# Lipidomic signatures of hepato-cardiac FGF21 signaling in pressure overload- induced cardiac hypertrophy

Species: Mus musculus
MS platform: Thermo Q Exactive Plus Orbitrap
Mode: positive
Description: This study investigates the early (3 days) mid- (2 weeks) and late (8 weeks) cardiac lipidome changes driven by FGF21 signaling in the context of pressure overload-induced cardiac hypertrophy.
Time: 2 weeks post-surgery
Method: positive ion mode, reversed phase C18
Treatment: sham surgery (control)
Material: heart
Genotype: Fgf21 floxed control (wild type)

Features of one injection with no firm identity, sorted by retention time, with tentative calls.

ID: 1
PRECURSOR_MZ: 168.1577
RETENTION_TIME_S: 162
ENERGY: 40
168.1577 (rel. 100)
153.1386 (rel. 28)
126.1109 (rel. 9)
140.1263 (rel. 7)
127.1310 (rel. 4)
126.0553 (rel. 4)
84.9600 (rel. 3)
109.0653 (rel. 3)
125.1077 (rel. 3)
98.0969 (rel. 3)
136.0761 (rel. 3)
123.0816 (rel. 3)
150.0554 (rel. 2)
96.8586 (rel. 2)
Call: Ion formula C10H19N2+; adduct and structure open. What was isolated is the M+1 isotope of that ion.

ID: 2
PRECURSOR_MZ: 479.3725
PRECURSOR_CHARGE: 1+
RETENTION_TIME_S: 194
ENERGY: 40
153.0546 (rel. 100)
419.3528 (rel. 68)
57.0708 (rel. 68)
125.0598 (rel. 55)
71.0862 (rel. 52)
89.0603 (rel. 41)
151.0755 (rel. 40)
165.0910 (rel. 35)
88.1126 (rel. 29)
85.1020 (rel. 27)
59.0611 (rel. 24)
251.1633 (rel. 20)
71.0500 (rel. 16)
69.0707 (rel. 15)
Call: Best ion formula, uncertain: C29H51O5+.
Peak assignments: 57.0708 C4H9+; 69.0707 C5H9+; 71.0500 C4H7O+; 71.0862 C5H11+; 85.1020 C6H13+; 125.0598 C7H9O2+; 151.0755 C9H11O2+; 153.0546 C8H9O3+; 165.0910 C10H13O2+; 419.3528 C27H47O3+ loss of C2H4O2

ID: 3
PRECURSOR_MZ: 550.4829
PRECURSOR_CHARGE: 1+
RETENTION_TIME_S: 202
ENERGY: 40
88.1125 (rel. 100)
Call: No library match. Candidate ion formulas, none certain: C34H64NO4+ (score 0.61, explains 60%). Low-mass fragments fit 88.1125 C5H14N+.

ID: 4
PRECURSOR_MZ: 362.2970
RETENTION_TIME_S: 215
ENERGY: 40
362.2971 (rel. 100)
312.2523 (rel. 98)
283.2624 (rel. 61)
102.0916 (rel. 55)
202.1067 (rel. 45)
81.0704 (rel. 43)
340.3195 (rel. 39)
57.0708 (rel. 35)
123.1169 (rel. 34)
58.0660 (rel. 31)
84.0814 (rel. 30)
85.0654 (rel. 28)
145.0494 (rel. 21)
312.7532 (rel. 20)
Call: Reads as multiply charged ion. This ion alone may not settle the call.

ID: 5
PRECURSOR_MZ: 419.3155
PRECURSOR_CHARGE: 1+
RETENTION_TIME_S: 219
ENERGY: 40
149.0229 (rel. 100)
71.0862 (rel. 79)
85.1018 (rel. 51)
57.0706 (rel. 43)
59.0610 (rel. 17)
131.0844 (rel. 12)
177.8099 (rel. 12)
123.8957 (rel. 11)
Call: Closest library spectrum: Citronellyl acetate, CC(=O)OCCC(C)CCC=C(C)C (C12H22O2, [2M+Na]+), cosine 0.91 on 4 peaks; too weak to name it. Candidate ion formulas, none certain: C26H43O4+ (score 0.88, explains 69%). If C26H43O4+: fragment formulas: 149.0229 C8H5O3+, 85.1018 C6H13+, 71.0862 C5H11+, 57.0706 C4H9+.

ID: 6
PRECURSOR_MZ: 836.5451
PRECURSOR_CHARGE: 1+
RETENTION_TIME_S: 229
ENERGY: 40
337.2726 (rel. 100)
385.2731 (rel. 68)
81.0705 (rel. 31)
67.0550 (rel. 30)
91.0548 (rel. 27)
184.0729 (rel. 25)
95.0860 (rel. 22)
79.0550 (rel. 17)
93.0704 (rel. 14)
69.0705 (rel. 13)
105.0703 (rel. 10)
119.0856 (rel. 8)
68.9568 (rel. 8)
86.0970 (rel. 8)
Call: Ion formula C46H79NO10P+; adduct and structure open. Class: Glycerophospholipids.
Peak assignments: 67.0550 C5H7+; 69.0705 C5H9+; 79.0550 C6H7+; 81.0705 C6H9+; 86.0970 C5H12N+; 91.0548 C7H7+; 93.0704 C7H9+; 95.0860 C7H11+; 105.0703 C8H9+; 119.0856 C9H11+; 184.0729 C5H15NO4P+

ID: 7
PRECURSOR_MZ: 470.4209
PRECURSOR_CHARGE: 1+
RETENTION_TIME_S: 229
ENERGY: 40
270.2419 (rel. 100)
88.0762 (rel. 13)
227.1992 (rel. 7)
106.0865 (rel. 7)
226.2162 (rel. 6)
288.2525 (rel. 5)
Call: Likely formula C28H55NO4 ([M+H]+, ion C28H56NO4+).

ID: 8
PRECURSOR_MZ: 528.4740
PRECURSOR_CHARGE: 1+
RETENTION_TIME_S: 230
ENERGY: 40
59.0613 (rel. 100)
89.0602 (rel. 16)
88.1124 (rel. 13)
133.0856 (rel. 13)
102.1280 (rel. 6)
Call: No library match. No confident formula. Low-mass fragments fit 102.1280 C6H16N+, 89.0602 C4H9O2+, 88.1124 C5H14N+, 59.0613 C2H7N2+.

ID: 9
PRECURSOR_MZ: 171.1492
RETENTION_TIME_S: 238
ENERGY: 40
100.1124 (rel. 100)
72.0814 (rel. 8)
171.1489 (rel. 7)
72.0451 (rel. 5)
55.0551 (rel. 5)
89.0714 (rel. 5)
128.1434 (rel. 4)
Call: Likely formula C9H18N2O ([M+H]+, ion C9H19N2O+). The spectrum may be mixed.
Peak assignments: 55.0551 C4H7+; 72.0451 C3H6NO+ loss of C6H13N; 72.0814 C4H10N+ loss of C5H9NO; 89.0714 C3H9N2O+ loss of C6H10; 100.1124 C6H14N+ loss of C3H5NO; 128.1434 C8H18N+ loss of HNCO; 171.1489 precursor
Ranked candidates for C9H18N2O [M+H]+: 2-amino-N-cyclohexylpropanamide, CC(N)C(=O)NC1CCCCC1 21%; other 79%

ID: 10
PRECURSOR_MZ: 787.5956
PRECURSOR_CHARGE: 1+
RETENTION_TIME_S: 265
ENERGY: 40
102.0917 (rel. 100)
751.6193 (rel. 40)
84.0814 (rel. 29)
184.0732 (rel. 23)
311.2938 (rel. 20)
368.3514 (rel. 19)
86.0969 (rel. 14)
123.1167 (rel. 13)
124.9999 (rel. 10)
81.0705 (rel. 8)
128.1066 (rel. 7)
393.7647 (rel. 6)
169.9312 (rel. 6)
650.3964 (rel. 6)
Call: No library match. No confident formula. Mass differences fit HCl to 751.6193. Low-mass fragments fit 123.1167 C9H15+, 86.0969 C5H12N+, 84.0814 C5H10N+, 81.0705 C6H9+.

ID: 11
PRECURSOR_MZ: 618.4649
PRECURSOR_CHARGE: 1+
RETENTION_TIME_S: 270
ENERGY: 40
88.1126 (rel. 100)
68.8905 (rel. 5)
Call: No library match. Candidate ion formulas, none certain: C37H65NO4P+ (score 0.18, explains 62%). Low-mass fragments fit 88.1126 C5H14N+.

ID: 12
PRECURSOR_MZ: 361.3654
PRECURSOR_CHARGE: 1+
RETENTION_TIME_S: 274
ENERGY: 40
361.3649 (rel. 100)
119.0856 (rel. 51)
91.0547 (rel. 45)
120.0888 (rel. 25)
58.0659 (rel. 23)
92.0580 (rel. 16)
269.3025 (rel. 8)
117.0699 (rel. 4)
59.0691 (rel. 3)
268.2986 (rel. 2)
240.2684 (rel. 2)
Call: Likely formula C25H46N ([M]+, ion C25H46N+). Class: Benzene and substituted derivatives. What was isolated is the M+1 isotope of that ion.

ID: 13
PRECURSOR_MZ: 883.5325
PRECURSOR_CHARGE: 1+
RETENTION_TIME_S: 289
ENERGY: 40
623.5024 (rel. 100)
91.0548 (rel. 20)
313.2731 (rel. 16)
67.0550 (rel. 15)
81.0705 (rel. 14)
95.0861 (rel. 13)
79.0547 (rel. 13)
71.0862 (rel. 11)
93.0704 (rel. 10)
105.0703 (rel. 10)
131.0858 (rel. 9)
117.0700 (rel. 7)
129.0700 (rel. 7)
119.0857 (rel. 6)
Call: Probably PI 38:6, C47H79O13P, as [M+H]+.
Peak assignments: 67.0550 C5H7+; 71.0862 C5H11+; 79.0547 C6H7+; 81.0705 C6H9+; 91.0548 C7H7+; 93.0704 C7H9+; 95.0861 C7H11+; 105.0703 C8H9+; 117.0700 C9H9+; 119.0857 C9H11+; 129.0700 C10H9+; 131.0858 C10H11+; 313.2731 C19H37O3+

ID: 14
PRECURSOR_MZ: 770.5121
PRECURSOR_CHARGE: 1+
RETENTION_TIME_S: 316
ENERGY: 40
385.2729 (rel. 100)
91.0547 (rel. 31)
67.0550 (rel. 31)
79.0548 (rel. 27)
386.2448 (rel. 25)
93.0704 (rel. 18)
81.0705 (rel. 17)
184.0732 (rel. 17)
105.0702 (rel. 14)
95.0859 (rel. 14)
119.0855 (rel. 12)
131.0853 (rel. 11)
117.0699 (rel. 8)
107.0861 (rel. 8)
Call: Best ion formula, uncertain: C45H73NO7P+.
Peak assignments: 67.0550 C5H7+; 79.0548 C6H7+; 81.0705 C6H9+; 91.0547 C7H7+; 93.0704 C7H9+; 95.0859 C7H11+; 105.0702 C8H9+; 107.0861 C8H11+; 117.0699 C9H9+; 119.0855 C9H11+; 131.0853 C10H11+; 184.0732 C5H15NO4P+; 386.2448 C20H37NO4P+

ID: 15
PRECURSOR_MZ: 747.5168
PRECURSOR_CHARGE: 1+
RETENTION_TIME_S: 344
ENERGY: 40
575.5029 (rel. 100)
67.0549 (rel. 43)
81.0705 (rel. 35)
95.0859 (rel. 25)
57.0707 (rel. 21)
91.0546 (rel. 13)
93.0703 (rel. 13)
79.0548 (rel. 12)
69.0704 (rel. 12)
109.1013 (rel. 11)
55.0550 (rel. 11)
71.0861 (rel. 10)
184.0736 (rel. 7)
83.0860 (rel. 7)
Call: Best ion formula, uncertain: C40H76O10P+.
Peak assignments: 55.0550 C4H7+; 57.0707 C4H9+; 67.0549 C5H7+; 69.0704 C5H9+; 71.0861 C5H11+; 79.0548 C6H7+; 81.0705 C6H9+; 83.0860 C6H11+; 91.0546 C7H7+; 93.0703 C7H9+; 95.0859 C7H11+; 109.1013 C8H13+; 575.5029 C37H67O4+

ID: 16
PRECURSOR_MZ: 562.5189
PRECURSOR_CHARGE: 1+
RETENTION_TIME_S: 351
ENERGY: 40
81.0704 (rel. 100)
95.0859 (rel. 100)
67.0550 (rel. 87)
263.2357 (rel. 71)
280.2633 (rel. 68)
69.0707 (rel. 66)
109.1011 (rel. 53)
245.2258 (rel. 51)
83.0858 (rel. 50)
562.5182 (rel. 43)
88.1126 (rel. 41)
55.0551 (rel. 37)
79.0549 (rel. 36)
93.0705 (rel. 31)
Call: Best ion formula, uncertain: C36H68NO3+. The call may need more than this one scan.
Peak assignments: 55.0551 C4H7+; 67.0550 C5H7+; 69.0707 C5H9+; 79.0549 C6H7+; 81.0704 C6H9+; 83.0858 C6H11+; 88.1126 C5H14N+; 93.0705 C7H9+; 95.0859 C7H11+; 109.1011 C8H13+; 245.2258 C18H29+; 280.2633 C18H34NO+; 562.5182 precursor

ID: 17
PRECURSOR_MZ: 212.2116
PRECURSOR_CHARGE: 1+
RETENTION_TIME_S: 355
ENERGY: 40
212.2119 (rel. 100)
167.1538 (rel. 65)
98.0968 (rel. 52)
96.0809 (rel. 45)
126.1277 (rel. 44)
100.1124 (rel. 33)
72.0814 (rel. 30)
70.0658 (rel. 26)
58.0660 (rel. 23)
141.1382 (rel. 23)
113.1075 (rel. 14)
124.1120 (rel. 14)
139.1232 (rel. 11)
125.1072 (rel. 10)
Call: Ion formula C12H26N3+; adduct and structure open. This ion alone may not settle the call.
Peak assignments: 58.0660 C3H8N+; 70.0658 C4H8N+; 72.0814 C4H10N+; 96.0809 C6H10N+; 98.0968 C6H12N+; 100.1124 C6H14N+; 113.1075 C6H13N2+ loss of C6H13N; 124.1120 C8H14N+ loss of C4H12N2; 125.1072 C7H13N2+ loss of C5H13N; 126.1277 C8H16N+ loss of C4H10N2; 139.1232 C8H15N2+ loss of C4H11N; 141.1382 C8H17N2+ loss of C4H9N; 212.2119 precursor

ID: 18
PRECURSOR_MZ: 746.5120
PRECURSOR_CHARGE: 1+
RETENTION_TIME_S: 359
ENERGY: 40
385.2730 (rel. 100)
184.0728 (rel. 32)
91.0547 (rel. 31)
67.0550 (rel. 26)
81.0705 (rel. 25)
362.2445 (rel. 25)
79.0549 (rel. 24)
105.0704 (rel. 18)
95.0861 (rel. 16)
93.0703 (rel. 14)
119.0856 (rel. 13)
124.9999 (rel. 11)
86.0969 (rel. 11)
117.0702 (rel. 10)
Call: Likely formula C43H72NO7P ([M+H]+, ion C43H73NO7P+). Class: Glycerophospholipids.
Peak assignments: 67.0550 C5H7+; 79.0549 C6H7+; 81.0705 C6H9+; 86.0969 C5H12N+; 91.0547 C7H7+; 93.0703 C7H9+; 95.0861 C7H11+; 105.0704 C8H9+; 117.0702 C9H9+; 119.0856 C9H11+; 124.9999 C2H6O4P+; 184.0728 C9H12O4+•; 362.2445 C18H37NO4P+

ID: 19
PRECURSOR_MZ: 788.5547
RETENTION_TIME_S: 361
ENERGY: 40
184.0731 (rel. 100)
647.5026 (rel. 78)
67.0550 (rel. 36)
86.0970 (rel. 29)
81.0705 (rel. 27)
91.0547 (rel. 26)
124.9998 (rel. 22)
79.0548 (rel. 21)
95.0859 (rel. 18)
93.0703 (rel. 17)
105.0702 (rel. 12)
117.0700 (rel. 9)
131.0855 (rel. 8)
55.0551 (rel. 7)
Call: Best ion formula, uncertain: C46H79NO7P+. The spectrum may be mixed.
Peak assignments: 55.0551 C4H7+; 67.0550 C5H7+; 79.0548 C6H7+; 81.0705 C6H9+; 86.0970 C5H12N+; 91.0547 C7H7+; 93.0703 C7H9+; 95.0859 C7H11+; 105.0702 C8H9+; 117.0700 C9H9+; 124.9998 C2H6O4P+; 131.0855 C10H11+; 184.0731 C5H15NO4P+

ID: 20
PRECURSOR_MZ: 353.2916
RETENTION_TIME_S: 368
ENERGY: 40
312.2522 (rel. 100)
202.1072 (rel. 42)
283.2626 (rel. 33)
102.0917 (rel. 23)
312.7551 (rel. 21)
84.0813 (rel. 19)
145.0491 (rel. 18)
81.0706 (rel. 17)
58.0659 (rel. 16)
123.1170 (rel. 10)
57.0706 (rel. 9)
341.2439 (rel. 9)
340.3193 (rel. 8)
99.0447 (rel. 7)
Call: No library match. No confident formula. Low-mass fragments fit 123.1170 C9H15+, 99.0447 C5H7O2+, 84.0813 C5H10N+, 81.0706 C6H9+, 58.0659 C3H8N+, 57.0706 C4H9+.

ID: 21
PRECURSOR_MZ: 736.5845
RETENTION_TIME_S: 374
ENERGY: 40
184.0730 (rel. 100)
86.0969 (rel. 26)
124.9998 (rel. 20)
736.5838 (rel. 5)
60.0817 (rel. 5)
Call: A weak lead: PC O-32:0;O, C40H82NO8P, [M+H]+.
Peak assignments: 60.0817 C3H10N+; 86.0969 C5H12N+; 124.9998 C2H6O4P+; 184.0730 C5H15NO4P+; 736.5838 precursor

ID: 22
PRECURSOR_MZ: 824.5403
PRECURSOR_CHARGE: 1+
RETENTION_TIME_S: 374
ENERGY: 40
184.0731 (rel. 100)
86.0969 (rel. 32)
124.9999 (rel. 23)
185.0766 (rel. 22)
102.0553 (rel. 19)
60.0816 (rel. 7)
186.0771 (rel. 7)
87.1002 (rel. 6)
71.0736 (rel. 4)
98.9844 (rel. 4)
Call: Best ion formula, uncertain: C45H79NO10P+. The spectrum may be mixed.
Peak assignments: 60.0816 C3H10N+; 86.0969 C5H12N+; 98.9844 H4O4P+; 102.0553 C4H8NO2+; 124.9999 C2H6O4P+; 184.0731 C5H15NO4P+

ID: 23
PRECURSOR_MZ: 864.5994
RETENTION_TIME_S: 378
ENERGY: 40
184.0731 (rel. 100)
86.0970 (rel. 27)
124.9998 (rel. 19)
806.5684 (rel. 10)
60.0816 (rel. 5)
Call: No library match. No confident formula. Low-mass fragments fit 86.0970 C5H12N+, 60.0816 C3H10N+. The spectrum may be mixed.

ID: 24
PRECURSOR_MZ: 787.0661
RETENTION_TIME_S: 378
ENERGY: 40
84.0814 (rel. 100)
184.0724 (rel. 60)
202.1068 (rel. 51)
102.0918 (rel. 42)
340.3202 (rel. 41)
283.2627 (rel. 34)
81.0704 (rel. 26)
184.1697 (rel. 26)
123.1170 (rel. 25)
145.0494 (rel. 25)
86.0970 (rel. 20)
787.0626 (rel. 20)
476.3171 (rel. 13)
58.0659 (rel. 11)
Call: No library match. No confident formula. Low-mass fragments fit 123.1170 C9H15+, 102.0918 C5H12NO+, 86.0970 C5H12N+, 84.0814 C5H10N+, 81.0704 C6H9+, 58.0659 C3H8N+.

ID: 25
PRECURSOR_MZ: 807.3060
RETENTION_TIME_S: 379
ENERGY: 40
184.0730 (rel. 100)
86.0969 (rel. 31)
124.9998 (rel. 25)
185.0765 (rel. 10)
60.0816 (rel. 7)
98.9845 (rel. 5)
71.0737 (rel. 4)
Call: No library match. No confident formula. Low-mass fragments fit 86.0969 C5H12N+, 60.0816 C3H10N+. The spectrum may be mixed.

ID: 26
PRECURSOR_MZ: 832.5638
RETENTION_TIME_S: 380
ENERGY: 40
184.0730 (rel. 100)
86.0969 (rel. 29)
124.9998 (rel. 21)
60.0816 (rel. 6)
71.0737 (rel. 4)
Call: Best ion formula, uncertain: C44H83NO11P+. Class: Glycerophospholipids. The spectrum may be mixed.
Peak assignments: 60.0816 C3H10N+; 86.0969 C5H12N+; 124.9998 C2H6O4P+; 184.0730 C5H15NO4P+

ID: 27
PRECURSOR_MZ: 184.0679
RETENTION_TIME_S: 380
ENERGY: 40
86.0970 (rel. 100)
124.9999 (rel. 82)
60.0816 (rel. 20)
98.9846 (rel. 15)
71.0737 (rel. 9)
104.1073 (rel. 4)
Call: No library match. No confident formula. The spectrum may be mixed.

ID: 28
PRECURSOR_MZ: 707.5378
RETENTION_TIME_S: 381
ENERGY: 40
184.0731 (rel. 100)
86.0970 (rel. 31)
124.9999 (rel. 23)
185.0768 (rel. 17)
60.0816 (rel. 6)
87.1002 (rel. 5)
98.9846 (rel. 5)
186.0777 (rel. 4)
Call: A weak lead: PC 30:0, C38H76NO8P, [M+H]+. What was isolated is the M+1 isotope of that ion.

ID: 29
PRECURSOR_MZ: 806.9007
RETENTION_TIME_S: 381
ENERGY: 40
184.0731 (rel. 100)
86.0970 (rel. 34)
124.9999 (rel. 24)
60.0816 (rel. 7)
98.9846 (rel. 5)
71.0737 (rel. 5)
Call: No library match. No confident formula. Low-mass fragments fit 86.0970 C5H12N+, 60.0816 C3H10N+. The spectrum may be mixed.
